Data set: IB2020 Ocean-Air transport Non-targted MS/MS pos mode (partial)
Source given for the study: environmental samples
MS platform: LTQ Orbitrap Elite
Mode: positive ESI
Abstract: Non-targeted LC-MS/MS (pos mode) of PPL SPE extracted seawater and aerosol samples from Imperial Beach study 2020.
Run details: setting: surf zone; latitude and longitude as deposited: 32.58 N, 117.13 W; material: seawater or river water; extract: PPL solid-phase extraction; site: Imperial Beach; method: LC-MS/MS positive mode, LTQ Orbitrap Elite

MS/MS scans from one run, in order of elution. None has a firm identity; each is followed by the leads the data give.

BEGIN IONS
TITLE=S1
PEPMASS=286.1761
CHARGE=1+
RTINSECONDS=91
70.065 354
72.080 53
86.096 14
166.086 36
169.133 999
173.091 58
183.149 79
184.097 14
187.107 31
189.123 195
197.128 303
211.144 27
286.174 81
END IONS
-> Tentatively Pro-Val-Ala, CC(NC(=O)C(NC(=O)C1CCCN1)C(C)C)C(=O)O or a related isomer (C13H23N3O4, [M+H]+). Estimated probability 0.66.
Peaks:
- 70.065 = C4H8N+
- 72.080 = C4H10N+
- 169.133 = C9H17N2O+
- 173.091 = C7H13N2O3+
- 183.149 = C10H19N2O+
- 189.123 = C8H17N2O3+ loss of C5H7NO
- 197.128 = C10H17N2O2+ loss of C3H7NO2
- 286.174 = C13H24N3O4+ (precursor)
Possible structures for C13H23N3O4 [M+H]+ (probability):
- 0.66 Pro-Val-Ala, CC(NC(=O)C(NC(=O)C1CCCN1)C(C)C)C(=O)O
- 0.34 none of these

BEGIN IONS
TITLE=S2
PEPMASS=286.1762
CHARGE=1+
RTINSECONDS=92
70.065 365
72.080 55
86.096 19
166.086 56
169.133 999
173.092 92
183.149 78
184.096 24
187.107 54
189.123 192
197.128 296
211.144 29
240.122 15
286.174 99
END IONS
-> Tentatively Pro-Val-Ala, CC(NC(=O)C(NC(=O)C1CCCN1)C(C)C)C(=O)O or a related isomer (C13H23N3O4, [M+H]+). Class: Carboxylic acids and derivatives. Estimated probability 0.66.
Peaks:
- 70.065 = C4H8N+
- 72.080 = C4H10N+
- 166.086 = C9H12NO2+
- 169.133 = C9H17N2O+
- 173.092 = C7H13N2O3+
- 183.149 = C10H19N2O+
- 187.107 = C8H15N2O3+ loss of C5H9NO
- 189.123 = C8H17N2O3+ loss of C5H7NO
- 197.128 = C10H17N2O2+ loss of C3H7NO2
- 286.174 = C13H24N3O4+ (precursor)
Possible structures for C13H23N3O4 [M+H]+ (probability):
- 0.66 Pro-Val-Ala, CC(NC(=O)C(NC(=O)C1CCCN1)C(C)C)C(=O)O
- 0.34 none of these

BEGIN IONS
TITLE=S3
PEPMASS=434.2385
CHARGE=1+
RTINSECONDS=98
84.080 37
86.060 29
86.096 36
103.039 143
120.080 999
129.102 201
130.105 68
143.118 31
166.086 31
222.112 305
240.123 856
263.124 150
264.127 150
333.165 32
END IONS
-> Low-mass fragments fit 129.102 C6H13N2O+, 120.080 C8H10N+, 103.039 C4H7O3+. Possible markers: 120.080 (phenylalanine immonium).

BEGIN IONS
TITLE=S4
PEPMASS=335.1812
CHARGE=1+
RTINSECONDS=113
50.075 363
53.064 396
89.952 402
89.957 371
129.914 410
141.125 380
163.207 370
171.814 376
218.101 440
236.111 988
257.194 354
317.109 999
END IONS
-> Composition C14H27N2O7+; not identified further. This scan alone may not settle the call.

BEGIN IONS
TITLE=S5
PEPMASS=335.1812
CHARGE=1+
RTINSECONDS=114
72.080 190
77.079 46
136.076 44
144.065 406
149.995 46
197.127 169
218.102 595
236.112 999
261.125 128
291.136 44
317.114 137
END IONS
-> Likely formula C14H26N2O7 ([M+H]+, ion C14H27N2O7+). Class: Carboxylic acids and derivatives. This scan alone may not settle the call. Estimated probability 0.88.
Peaks:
- 72.080 = C4H10N+
- 144.065 = C6H10NO3+
- 197.127 = C10H17N2O2+
- 218.102 = C9H16NO5+
- 236.112 = C9H18NO6+ loss of C5H9NO

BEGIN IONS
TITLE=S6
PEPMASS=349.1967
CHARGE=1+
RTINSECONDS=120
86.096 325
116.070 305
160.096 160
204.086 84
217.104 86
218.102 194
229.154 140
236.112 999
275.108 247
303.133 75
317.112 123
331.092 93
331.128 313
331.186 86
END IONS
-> Tentative composition C15H29N2O7+. Estimated probability 0.54.
Peaks:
- 86.096 = C5H12N+
- 116.070 = C5H10NO2+
- 160.096 = C7H14NO3+
- 204.086 = C8H14NO5+
- 218.102 = C9H16NO5+
- 229.154 = C11H21N2O3+
- 236.112 = C9H18NO6+
- 331.186 = C15H27N2O6+ loss of H2O

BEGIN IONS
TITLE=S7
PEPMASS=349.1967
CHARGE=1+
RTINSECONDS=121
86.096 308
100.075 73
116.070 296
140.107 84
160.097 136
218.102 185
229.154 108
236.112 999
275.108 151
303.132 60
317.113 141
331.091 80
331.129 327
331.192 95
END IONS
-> Tentative composition C15H29N2O7+. Estimated probability 0.54.
Peaks:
- 86.096 = C5H12N+
- 100.075 = C5H10NO+
- 116.070 = C5H10NO2+
- 140.107 = C8H14NO+
- 160.097 = C7H14NO3+
- 218.102 = C9H16NO5+
- 229.154 = C11H21N2O3+
- 236.112 = C9H18NO6+

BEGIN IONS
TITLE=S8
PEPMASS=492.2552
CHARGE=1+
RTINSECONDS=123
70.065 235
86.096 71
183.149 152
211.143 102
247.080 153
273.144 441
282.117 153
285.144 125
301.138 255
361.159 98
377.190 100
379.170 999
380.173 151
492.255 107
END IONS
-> Likely formula C21H37N3O10 ([M+H]+, ion C21H38N3O10+). Estimated probability 0.77.
Peaks:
- 70.065 = C4H8N+
- 86.096 = C5H12N+
- 183.149 = C10H19N2O+
- 211.143 = C11H19N2O2+
- 247.080 = C10H15O7+
- 273.144 = C12H21N2O5+
- 282.117 = C10H20NO8+
- 285.144 = C13H21N2O5+
- 301.138 = C13H21N2O6+
- 361.159 = C15H25N2O8+
- 377.190 = C16H29N2O8+
- 379.170 = C15H27N2O9+
- 492.255 = C21H38N3O10+ (precursor)

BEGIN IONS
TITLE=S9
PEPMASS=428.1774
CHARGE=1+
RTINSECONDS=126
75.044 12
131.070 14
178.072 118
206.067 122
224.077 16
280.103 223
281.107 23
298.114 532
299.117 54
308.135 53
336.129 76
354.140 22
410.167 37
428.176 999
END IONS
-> No annotation.

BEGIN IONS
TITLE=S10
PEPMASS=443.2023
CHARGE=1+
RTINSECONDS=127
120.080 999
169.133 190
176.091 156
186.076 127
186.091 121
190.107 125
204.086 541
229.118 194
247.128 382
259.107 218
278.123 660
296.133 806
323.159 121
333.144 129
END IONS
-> Likely formula C20H30N2O9 ([M+H]+, ion C20H31N2O9+). Class: Carboxylic acids and derivatives. Estimated probability 0.87.
Peaks:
- 120.080 = C8H10N+
- 169.133 = C9H17N2O+
- 176.091 = C7H14NO4+
- 186.076 = C8H12NO4+
- 186.091 = C12H12NO+
- 190.107 = C8H16NO4+
- 204.086 = C8H14NO5+
- 229.118 = C10H17N2O4+
- 247.128 = C10H19N2O5+
- 278.123 = C11H20NO7+
- 296.133 = C11H22NO8+
- 323.159 = C16H23N2O5+
- 333.144 = C17H21N2O5+
Possible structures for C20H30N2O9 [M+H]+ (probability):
- 0.16 NC(Cc1ccccc1)C(=O)NC(CCC(=O)OCC(O)CO)C(=O)OCC(O)CO (in silico)
- 0.84 none of these

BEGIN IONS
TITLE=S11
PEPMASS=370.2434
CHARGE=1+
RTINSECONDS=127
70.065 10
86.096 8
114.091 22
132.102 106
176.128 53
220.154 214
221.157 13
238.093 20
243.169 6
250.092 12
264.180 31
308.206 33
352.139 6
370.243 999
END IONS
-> Likely formula C16H35NO8 ([M+H]+, ion C16H36NO8+). Estimated probability 0.89.
Peaks:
- 70.065 = C4H8N+
- 114.091 = C6H12NO+
- 132.102 = C6H14NO2+
- 176.128 = C8H18NO3+
- 220.154 = C10H22NO4+
- 264.180 = C12H26NO5+
- 308.206 = C14H30NO6+ loss of C2H6O2
- 370.243 = C16H36NO8+ (precursor)
Possible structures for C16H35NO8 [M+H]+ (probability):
- 0.30 OCCOCCOCCNCCOCCOCCOCCOCCO
- 0.19 OCCOCCOCCN(CCOCCO)CCOCCOCCO
- 0.07 OCCOCCNCCOCCOCCOCCOCCOCCO
- 0.44 none of these

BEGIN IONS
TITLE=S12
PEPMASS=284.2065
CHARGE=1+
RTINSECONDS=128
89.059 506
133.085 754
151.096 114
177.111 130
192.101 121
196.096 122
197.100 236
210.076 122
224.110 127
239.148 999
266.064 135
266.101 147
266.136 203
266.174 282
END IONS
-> Likely formula C12H26O6 ([M+NH4]+, ion C12H30NO6+). Class: Organooxygen compounds. Estimated probability 0.89.
Peaks:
- 89.059 = C4H9O2+
- 133.085 = C6H13O3+
- 151.096 = C6H15O4+
- 239.148 = C10H23O6+ loss of C2H7N
Possible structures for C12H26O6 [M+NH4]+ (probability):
- 0.41 3,6,9,12,15-Pentaoxaheptadecan-1-ol, CCOCCOCCOCCOCCOCCO
- 0.59 none of these

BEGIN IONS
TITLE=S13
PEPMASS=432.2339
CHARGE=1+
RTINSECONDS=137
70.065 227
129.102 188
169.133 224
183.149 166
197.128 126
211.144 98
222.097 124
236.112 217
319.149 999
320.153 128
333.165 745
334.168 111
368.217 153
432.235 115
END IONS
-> Likely formula C19H33N3O8 ([M+H]+, ion C19H34N3O8+). Estimated probability 0.77.
Peaks:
- 70.065 = C4H8N+
- 129.102 = C6H13N2O+
- 169.133 = C9H17N2O+
- 183.149 = C10H19N2O+
- 197.128 = C10H17N2O2+
- 211.144 = C11H19N2O2+
- 222.097 = C8H16NO6+
- 236.112 = C9H18NO6+
- 319.149 = C13H23N2O7+
- 333.165 = C14H25N2O7+ loss of C5H9NO
- 368.217 = C18H30N3O5+ loss of CH2O2 + H2O
- 432.235 = C19H34N3O8+ (precursor)

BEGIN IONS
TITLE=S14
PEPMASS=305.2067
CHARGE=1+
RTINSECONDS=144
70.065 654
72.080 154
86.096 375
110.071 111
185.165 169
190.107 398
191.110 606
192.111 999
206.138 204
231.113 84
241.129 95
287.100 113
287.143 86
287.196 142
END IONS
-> Likely formula C14H28N2O5 ([M+H]+, ion C14H29N2O5+). Class: Carboxylic acids and derivatives. Estimated probability 0.87.
Peaks:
- 70.065 = C4H8N+
- 72.080 = C4H10N+
- 86.096 = C5H12N+
- 185.165 = C10H21N2O+
- 190.107 = C8H16NO4+
- 206.138 = C9H20NO4+ loss of C5H9NO
- 287.196 = C14H27N2O4+ loss of H2O

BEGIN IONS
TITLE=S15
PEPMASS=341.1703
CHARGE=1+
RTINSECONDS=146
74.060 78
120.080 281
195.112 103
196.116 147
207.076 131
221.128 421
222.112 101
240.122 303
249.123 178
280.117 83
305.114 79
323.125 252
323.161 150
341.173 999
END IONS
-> Tentative formulas, best first: C16H25N2O6+ 0.82. Top candidate: [M+H]+ of C16H24N2O6. Assuming C16H25N2O6+: fragments: 280.117 C14H18NO5+, 249.123 C13H17N2O3+, 240.122 C12H18NO4+, 222.112 C12H16NO3+, 221.128 C12H17N2O2+, 207.076 C10H11N2O3+, 195.112 C10H15N2O2+, 120.080 C8H10N+, 74.060 C3H8NO+. Mass differences fit C6H10O4 to 195.112.
